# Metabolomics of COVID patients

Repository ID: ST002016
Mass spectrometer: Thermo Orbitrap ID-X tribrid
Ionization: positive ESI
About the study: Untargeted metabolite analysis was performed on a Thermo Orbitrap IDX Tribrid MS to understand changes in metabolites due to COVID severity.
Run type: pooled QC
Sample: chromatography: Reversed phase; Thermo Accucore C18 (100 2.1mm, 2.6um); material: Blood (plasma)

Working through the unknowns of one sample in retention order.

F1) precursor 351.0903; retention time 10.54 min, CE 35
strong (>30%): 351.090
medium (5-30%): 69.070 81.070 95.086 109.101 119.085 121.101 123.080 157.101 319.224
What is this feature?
Fragments with one fitting formula: 157.101 C12H13+, 123.080 C8H11O+, 121.101 C9H13+, 119.085 C9H11+, 109.101 C8H13+, 95.086 C7H11+, 81.070 C6H9+, 69.070 C5H9+.

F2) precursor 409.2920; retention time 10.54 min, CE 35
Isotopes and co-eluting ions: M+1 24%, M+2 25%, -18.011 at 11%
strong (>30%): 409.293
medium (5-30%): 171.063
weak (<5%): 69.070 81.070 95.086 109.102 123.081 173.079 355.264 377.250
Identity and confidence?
Fragments with one fitting formula: 123.081 C8H11O+, 109.102 C8H13+, 95.086 C7H11+.

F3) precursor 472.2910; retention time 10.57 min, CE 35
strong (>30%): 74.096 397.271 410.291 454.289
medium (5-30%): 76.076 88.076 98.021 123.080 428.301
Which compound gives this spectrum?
Fragments with one fitting formula: 123.080 C8H11O+, 88.076 C4H10NO+, 76.076 C3H10NO+, 74.096 C4H12N+. The spectrum may be mixed.

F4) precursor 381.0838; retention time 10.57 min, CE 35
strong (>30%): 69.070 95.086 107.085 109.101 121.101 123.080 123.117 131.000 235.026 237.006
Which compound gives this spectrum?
Neutral losses: C6H10O4 to 235.026. Fragments with one fitting formula: 123.117 C9H15+, 123.080 C8H11O+, 121.101 C9H13+, 109.101 C8H13+, 107.085 C8H11+, 95.086 C7H11+, 69.070 C5H9+. The spectrum may be mixed.

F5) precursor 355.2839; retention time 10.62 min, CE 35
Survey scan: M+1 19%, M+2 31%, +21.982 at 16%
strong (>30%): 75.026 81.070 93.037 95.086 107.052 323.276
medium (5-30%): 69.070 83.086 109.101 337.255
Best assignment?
Best ion formula, uncertain: C21H39O4+. Some main peaks are unassigned, so the spectrum may be mixed.

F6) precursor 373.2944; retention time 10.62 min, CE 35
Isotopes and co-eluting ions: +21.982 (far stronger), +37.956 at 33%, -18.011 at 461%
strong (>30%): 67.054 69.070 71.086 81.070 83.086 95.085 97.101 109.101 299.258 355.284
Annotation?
Likely the lipid MG 18:1;O (C21H40O5, [M+H]+).
Annotated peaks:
- 67.054 = C5H7+
- 69.070 = C5H9+
- 71.086 = C5H11+
- 81.070 = C6H9+
- 83.086 = C6H11+
- 95.085 = C7H11+
- 97.101 = C7H13+
- 109.101 = C8H13+
- 299.258 = C18H35O3+ (loss of C3H6O2)
- 355.284 = C21H39O4+ (loss of H2O)

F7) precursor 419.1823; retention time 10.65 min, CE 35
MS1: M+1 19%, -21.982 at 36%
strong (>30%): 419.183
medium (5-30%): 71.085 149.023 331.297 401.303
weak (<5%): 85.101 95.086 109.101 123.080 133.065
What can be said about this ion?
Best ion formula, uncertain: C24H28NaO5+. This ion alone may not settle the call.
Annotated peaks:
- 71.085 = C5H11+
- 85.101 = C6H13+
- 95.086 = C7H11+
- 109.101 = C8H13+
- 123.080 = C8H11O+
- 133.065 = C9H9O+
- 149.023 = C8H5O3+
- 419.183 = C24H28NaO5+ precursor

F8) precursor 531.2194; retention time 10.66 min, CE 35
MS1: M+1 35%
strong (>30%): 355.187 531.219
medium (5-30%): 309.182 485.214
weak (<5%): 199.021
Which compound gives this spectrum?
Ion C26H36NaO10+, likely [M+Na]+ of C26H36O10; structure open.
Annotated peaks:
- 199.021 = C6H8NaO6+
- 309.182 = C19H26NaO2+
- 355.187 = C20H28NaO4+ (loss of C6H8O6)
- 485.214 = C25H34NaO8+ (loss of CH2O2)
- 531.219 = C26H36NaO10+ precursor

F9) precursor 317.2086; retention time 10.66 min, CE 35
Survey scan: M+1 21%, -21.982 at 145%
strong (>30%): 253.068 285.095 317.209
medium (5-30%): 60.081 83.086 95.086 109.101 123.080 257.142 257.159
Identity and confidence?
Fragments with one fitting formula: 123.080 C8H11O+, 109.101 C8H13+, 95.086 C7H11+, 83.086 C6H11+, 60.081 C3H10N+.

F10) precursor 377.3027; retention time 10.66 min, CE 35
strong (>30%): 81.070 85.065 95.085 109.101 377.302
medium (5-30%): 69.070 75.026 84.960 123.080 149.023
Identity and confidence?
Fragments with one fitting formula: 123.080 C8H11O+, 109.101 C8H13+, 95.085 C7H11+, 85.065 C5H9O+, 81.070 C6H9+, 69.070 C5H9+. The spectrum may be mixed.

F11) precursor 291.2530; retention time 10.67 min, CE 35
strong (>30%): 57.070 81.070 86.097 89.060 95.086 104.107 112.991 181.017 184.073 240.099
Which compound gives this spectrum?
Fragments with one fitting formula: 89.060 C4H9O2+, 86.097 C5H12N+, 81.070 C6H9+, 57.070 C4H9+. Often a marker: 89.060 (polyethylene glycol unit); isomers are possible. The spectrum may be mixed.

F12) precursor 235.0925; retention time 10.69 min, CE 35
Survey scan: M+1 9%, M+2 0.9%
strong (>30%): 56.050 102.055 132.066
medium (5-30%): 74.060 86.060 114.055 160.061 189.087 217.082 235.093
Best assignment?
[M+H]+ of C8H14N2O6, probably Ethylenediaminetriacetic acid, O=C(O)CNCCN(CC(=O)O)CC(=O)O.
Chance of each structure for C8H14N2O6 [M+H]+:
- Ethylenediaminetriacetic acid, O=C(O)CNCCN(CC(=O)O)CC(=O)O (71%)
- not listed (29%)
Annotated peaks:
- 56.050 = C3H6N+ (loss of C5H9NO6)
- 74.060 = C3H8NO+ (loss of C5H7NO5)
- 86.060 = C4H8NO+ (loss of C4H7NO5)
- 102.055 = C4H8NO2+ from *CCNCC(=O)O
- 114.055 = C5H8NO2+ (loss of C3H7NO4)
- 132.066 = C5H10NO3+ (loss of C3H5NO3)
- 160.061 = C6H10NO4+ from *CCN(CC(=O)O)CC(=O)O
- 189.087 = C7H13N2O4+ (loss of CH2O2)
- 217.082 = C8H13N2O5+ (loss of H2O)
- 235.093 = C8H15N2O6+ precursor

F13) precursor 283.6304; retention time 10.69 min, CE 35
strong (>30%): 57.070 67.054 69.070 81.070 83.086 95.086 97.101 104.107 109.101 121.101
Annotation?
Fragments with one fitting formula: 83.086 C6H11+, 81.070 C6H9+, 69.070 C5H9+, 67.054 C5H7+, 57.070 C4H9+. The spectrum may be mixed.

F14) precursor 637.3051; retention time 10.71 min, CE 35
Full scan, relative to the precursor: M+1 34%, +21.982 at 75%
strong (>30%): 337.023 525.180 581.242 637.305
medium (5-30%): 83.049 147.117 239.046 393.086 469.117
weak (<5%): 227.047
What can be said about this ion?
Tentatively CC(C)(C)c1ccc(OP2(=O)OCC3(CO2)COP(=O)(Oc2ccc(C(C)(C)C)cc2C(C)(C)C)OC3)c(C(C)(C)C)c1 (C33H50O8P2, [M+H]+). Class: Organic phosphoric acids and derivatives.
Chance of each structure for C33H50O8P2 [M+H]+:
- CC(C)(C)c1ccc(OP2(=O)OCC3(CO2)COP(=O)(Oc2ccc(C(C)(C)C)cc2C(C)(C)C)OC3)c(C(C)(C)C)c1 (65%)
- not listed (35%)
Annotated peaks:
- 83.049 = C5H7O+
- 147.117 = C11H15+
- 227.047 = C10H12O4P+
- 239.046 = C11H12O4P+
- 337.023 = C11H15O8P2+
- 393.086 = C15H23O8P2+
- 469.117 = C21H27O8P2+ (loss of C12H24)
- 525.180 = C25H35O8P2+ (loss of C8H16)
- 581.242 = C29H43O8P2+ (loss of C4H8)
- 637.305 = C33H51O8P2+ precursor

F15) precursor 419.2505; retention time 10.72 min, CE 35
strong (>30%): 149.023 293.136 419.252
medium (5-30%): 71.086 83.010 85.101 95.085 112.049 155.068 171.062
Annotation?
Fragments with one fitting formula: 149.023 C8H5O3+, 95.085 C7H11+, 85.101 C6H13+, 71.086 C5H11+. Often a marker: 149.023 (phthalate); isomers are possible. The spectrum may be mixed.

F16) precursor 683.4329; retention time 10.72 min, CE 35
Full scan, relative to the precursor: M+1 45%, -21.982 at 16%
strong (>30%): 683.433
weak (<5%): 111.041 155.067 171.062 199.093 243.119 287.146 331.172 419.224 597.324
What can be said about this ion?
Best ion formula, uncertain: C35H64NaO11+.
Annotated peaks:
- 111.041 = C4H8NaO2+
- 155.067 = C6H12NaO3+
- 171.062 = C6H12NaO4+
- 199.093 = C8H16NaO4+
- 243.119 = C10H20NaO5+
- 287.146 = C12H24NaO6+
- 331.172 = C14H28NaO7+
- 419.224 = C18H36NaO9+
- 597.324 = C29H50NaO11+ (loss of C6H14)
- 683.433 = C35H64NaO11+ precursor

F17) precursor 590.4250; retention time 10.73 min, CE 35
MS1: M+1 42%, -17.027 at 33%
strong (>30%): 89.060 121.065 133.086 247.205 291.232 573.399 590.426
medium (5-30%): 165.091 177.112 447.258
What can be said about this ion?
[M+NH4]+ of C31H56O9; a weak lead is CCCCCCCCCc1ccc(OCCOCCOCCOCCOCCOCCOCCOCCO)cc1 or something close to it. Class: Phenol ethers.
Chance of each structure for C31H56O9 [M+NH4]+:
- CCCCCCCCCc1ccc(OCCOCCOCCOCCOCCOCCOCCOCCO)cc1 (30%)
- CCCCCCC(C)(C)c1ccc(OCCOCCOCCOCCOCCOCCOCCOCCO)cc1 (20%)
- not listed (50%)
Annotated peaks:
- 121.065 = C8H9O+
- 165.091 = C10H13O2+
- 247.205 = C17H27O+
- 291.232 = C19H31O2+
- 447.258 = C22H39O9+ (loss of C9H21N)
- 573.399 = C31H57O9+ (loss of NH3)
- 590.426 = C31H60NO9+ precursor

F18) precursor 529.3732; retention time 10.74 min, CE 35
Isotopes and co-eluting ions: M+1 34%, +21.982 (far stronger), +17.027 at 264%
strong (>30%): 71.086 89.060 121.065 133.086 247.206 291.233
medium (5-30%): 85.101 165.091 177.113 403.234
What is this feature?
Ion C29H53O8+, likely [M+H]+ of C29H52O8; structure open.
Chance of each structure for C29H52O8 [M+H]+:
- CCCCCCCCCc1ccc(OCCOCCOCCOCCOCCOCCOCCO)cc1 (22%)
- CCCCCCC(C)(C)c1ccc(OCCOCCOCCOCCOCCOCCOCCO)cc1 (15%)
- not listed (63%)
Annotated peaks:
- 71.086 = C5H11+
- 85.101 = C6H13+
- 121.065 = C8H9O+
- 165.091 = C10H13O2+
- 247.206 = C17H27O+

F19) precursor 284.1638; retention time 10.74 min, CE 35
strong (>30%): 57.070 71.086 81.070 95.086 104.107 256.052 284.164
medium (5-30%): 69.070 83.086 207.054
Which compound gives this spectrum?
Fragments with one fitting formula: 104.107 C5H14NO+, 95.086 C7H11+, 83.086 C6H11+, 81.070 C6H9+, 71.086 C5H11+, 69.070 C5H9+, 57.070 C4H9+. Often a marker: 104.107 (choline); isomers are possible. Tentative formulas, best first: C18H22NO2+, score 0.11. The spectrum may be mixed.

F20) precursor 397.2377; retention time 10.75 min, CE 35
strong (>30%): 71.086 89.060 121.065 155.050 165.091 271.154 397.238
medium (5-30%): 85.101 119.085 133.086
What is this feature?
Fragments with one fitting formula: 133.086 C6H13O3+, 121.065 C8H9O+, 119.085 C9H11+, 89.060 C4H9O2+, 85.101 C6H13+, 71.086 C5H11+. Often a marker: 133.086 (polyethylene glycol unit), 89.060 (polyethylene glycol unit); isomers are possible. The spectrum may be mixed.

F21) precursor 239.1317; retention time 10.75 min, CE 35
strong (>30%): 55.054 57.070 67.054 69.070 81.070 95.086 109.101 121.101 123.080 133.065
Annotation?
Fragments with one fitting formula: 121.101 C9H13+, 109.101 C8H13+, 95.086 C7H11+, 81.070 C6H9+, 69.070 C5H9+, 67.054 C5H7+, 57.070 C4H9+, 55.054 C4H7+. Tentative formulas, best first: C10H23O4S+, score 0.22. The spectrum may be mixed.

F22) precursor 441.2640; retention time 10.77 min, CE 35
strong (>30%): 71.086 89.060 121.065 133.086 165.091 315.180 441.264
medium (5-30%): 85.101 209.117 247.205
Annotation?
Fragments with one fitting formula: 133.086 C6H13O3+, 121.065 C8H9O+, 89.060 C4H9O2+, 85.101 C6H13+, 71.086 C5H11+. Often a marker: 133.086 (polyethylene glycol unit), 89.060 (polyethylene glycol unit); isomers are possible. The spectrum may be mixed.

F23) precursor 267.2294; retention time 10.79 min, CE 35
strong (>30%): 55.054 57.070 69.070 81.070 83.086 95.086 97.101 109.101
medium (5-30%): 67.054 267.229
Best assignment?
Fragments with one fitting formula: 67.054 C5H7+, 57.070 C4H9+, 55.054 C4H7+. The spectrum may be mixed.

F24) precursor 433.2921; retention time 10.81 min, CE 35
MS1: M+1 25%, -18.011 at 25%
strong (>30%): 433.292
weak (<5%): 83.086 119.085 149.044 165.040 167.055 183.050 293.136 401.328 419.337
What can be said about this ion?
Fragments with one fitting formula: 149.044 C5H9O5+, 119.085 C9H11+, 83.086 C6H11+.

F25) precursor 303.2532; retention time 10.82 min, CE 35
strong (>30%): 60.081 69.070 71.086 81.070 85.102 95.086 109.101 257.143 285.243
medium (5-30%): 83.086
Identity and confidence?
Likely the lipid MG 14:0 (C17H34O4, [M+H]+). The spectrum may be mixed.
Annotated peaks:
- 69.070 = C5H9+
- 71.086 = C5H11+
- 81.070 = C6H9+
- 83.086 = C6H11+
- 85.102 = C6H13+
- 95.086 = C7H11+
- 109.101 = C8H13+ (loss of C9H22O4)
- 285.243 = C17H33O3+ (loss of H2O)

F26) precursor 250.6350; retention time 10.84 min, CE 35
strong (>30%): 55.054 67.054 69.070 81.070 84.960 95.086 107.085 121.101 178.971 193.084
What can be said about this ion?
Not annotated. The spectrum may be mixed.

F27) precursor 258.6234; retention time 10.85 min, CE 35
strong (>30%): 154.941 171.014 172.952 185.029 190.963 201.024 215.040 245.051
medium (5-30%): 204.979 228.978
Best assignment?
Unknown.

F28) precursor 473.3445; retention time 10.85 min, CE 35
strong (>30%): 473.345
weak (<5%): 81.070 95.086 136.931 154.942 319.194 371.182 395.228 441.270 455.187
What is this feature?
Fragments with one fitting formula: 95.086 C7H11+, 81.070 C6H9+.

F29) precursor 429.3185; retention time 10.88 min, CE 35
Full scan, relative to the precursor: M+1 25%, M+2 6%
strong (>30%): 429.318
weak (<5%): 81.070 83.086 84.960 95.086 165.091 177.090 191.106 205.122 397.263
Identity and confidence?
Fragments with one fitting formula: 95.086 C7H11+, 83.086 C6H11+, 81.070 C6H9+. Tentative formulas, best first: C22H46NaO6+, score 0.10.

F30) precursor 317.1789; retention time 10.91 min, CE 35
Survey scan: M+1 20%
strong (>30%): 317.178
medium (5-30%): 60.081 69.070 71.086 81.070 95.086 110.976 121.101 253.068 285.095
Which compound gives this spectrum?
Fragments with one fitting formula: 121.101 C9H13+, 95.086 C7H11+, 81.070 C6H9+, 71.086 C5H11+, 69.070 C5H9+, 60.081 C3H10N+.

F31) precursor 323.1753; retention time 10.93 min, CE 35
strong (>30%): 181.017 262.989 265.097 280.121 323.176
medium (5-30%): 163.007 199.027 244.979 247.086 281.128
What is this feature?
[M+H]+ of C20H22N2O2, probably 1,4-Bis(N-isopropylamino)anthraquinone, CC(C)Nc1ccc(NC(C)C)c2c1C(=O)c1ccccc1C2=O. The spectrum may be mixed.
Chance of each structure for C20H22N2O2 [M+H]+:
- 1,4-Bis(N-isopropylamino)anthraquinone, CC(C)Nc1ccc(NC(C)C)c2c1C(=O)c1ccccc1C2=O (84%)
- not listed (16%)
Annotated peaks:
- 265.097 = C16H13N2O2+ (loss of C4H10)
- 280.121 = C17H16N2O2+•
- 281.128 = C17H17N2O2+ (loss of C3H6)
- 323.176 = C20H23N2O2+ precursor

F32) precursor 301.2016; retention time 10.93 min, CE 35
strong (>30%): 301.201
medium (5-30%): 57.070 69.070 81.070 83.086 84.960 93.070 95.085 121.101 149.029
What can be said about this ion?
Fragments with one fitting formula: 121.101 C9H13+, 95.085 C7H11+, 93.070 C7H9+, 83.086 C6H11+, 81.070 C6H9+, 69.070 C5H9+, 57.070 C4H9+. The spectrum may be mixed.

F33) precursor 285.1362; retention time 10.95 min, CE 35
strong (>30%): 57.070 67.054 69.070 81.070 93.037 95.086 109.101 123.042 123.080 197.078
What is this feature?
Fragments with one fitting formula: 123.080 C8H11O+, 109.101 C8H13+, 95.086 C7H11+, 81.070 C6H9+, 69.070 C5H9+, 67.054 C5H7+, 57.070 C4H9+. The spectrum may be mixed.

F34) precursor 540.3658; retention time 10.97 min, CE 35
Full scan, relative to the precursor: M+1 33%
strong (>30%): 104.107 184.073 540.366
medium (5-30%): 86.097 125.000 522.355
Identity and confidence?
Ion C26H55NO8P+, likely [M+H]+ of C26H54NO8P; structure open. Class: Glycerophospholipids.
Annotated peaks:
- 86.097 = C5H12N+
- 104.107 = C5H14NO+
- 125.000 = C2H6O4P+
- 184.073 = C5H15NO4P+
- 522.355 = C26H53NO7P+ (loss of H2O)
- 540.366 = C26H55NO8P+ precursor
